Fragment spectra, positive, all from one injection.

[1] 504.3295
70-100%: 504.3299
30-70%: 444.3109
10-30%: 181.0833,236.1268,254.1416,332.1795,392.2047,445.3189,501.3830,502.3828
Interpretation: Fragments: 392.2047 C19H31NNaO6+, 236.1268 C11H19NNaO3+. Ion formula probably C27H47NNaO6+. (p = 0.54). Eluted at 6.2 min.

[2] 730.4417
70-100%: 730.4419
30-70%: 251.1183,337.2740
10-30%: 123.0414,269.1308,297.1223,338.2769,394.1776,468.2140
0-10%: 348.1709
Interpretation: No confident formula. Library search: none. Eluted at 6.2 min.

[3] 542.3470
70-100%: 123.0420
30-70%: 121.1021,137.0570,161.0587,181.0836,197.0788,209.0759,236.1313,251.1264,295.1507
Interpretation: Fragments: 251.1264 C12H20NaO4+, 181.0836 C8H14NaO3+, 123.0420 C5H8NaO2+. Ion formula probably C30H49NNaO6+. (p = 0.53). Eluted at 6.1 min.

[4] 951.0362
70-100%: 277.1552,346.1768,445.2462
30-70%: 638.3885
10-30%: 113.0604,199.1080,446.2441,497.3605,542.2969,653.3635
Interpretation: Small ions: 113.0604 C6H9O2+. No confident formula. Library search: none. Eluted at 5.5 min.

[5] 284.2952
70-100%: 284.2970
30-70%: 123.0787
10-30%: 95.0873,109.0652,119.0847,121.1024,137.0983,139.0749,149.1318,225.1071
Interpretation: Ion formula probably C18H38NO+. Eluted at 6.4 min.

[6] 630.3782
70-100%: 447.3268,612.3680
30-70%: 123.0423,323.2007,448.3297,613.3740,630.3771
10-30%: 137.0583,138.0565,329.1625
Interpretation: Precursor loses H2O to 612.3680. No confident formula. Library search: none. Eluted at 6.2 min.

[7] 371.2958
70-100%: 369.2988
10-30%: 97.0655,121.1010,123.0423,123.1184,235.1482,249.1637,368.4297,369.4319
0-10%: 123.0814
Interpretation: Small ions: 121.1010 C9H13+, 97.0655 C6H9O+. No confident formula. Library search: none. Eluted at 6.1 min.

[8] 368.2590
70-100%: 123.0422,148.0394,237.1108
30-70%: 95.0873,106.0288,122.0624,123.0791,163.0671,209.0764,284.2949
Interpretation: No confident formula. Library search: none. Eluted at 6.4 min.

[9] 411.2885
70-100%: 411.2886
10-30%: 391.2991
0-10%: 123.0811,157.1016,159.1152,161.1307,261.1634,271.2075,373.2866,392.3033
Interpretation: Ion formula C25H40NaO3+; adduct and structure open. Another ion of the same compound would help confirm this. Eluted at 5.5 min.

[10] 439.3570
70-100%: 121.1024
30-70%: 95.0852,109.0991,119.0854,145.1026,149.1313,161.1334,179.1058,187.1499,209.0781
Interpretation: Main product ions: 145.1026 C11H13+, 121.1024 C9H13+. Ion formula C30H47O2+; adduct and structure open. Eluted at 5.5 min.

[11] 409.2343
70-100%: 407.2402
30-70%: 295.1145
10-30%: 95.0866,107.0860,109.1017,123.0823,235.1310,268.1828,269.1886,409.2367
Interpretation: Small ions: 109.1017 C8H13+, 107.0860 C8H11+, 95.0866 C7H11+. No confident formula. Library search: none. Eluted at 5.9 min.

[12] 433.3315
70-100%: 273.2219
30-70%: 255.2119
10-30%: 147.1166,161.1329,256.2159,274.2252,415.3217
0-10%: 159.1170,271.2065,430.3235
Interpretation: Precursor loses H2O to 415.3217. Fragments: 273.2219 C19H29O+, 255.2119 C19H27+, 161.1329 C12H17+. Tentatively Barbourgenin, CC1C2C(CC3C4CCC5CC(O)CCC5(C)C4CCC32C)OC12CCC(CO)CO2 or a related isomer (C27H44O4, [M+H]+). (p = 0.50). Eluted at 5.6 min.

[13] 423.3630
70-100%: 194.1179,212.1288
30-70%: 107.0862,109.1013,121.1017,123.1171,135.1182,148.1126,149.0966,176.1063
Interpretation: Small ions: 148.1126 C10H14N+, 121.1017 C9H13+, 107.0862 C8H11+. No confident formula. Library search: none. Eluted at 5.8 min.

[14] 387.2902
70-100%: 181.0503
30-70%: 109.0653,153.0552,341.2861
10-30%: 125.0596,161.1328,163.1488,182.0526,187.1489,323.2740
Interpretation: Precursor loses CH2O2 to 341.2861, CH2O2 + H2O to 323.2740. Assigned ions: 341.2861 C24H37O+, 153.0552 C8H9O3+, 109.0653 C7H9O+. Ion formula probably C25H39O3+. (p = 0.80). Eluted at 5.9 min.

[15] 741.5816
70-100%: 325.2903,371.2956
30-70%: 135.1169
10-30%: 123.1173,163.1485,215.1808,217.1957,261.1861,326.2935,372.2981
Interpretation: Assigned ions: 371.2956 C25H39O2+, 325.2903 C24H37+. Ion formula probably C50H77O4+. (p = 0.58). Eluted at 6.1 min.

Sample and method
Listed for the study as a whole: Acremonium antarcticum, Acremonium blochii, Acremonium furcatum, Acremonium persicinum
MS platform: impact HD
Preparation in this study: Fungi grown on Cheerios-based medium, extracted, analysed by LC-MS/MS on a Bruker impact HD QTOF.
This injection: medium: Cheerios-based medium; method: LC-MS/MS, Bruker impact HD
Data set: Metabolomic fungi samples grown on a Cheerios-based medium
Tags: Metabolomic, fungi, Microbes, Cheerios
